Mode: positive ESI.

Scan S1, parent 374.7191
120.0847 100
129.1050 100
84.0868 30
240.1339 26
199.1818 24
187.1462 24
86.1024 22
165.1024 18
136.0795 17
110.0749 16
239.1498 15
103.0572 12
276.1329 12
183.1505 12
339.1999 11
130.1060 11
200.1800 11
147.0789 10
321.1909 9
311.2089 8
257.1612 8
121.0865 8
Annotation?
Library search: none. Formula: undetermined. By mass alone: 165.1024 C9H13N2O+. Eluted at 171 s.

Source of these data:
Species: Mus musculus
Acquired on: maXis 4G
Sample metadata: treatment: taurocholic acid gavage; material: stomach; extract: methanol-water (7:3)
Project: Bile acids gavage experiment
Tags: bile acids, mice
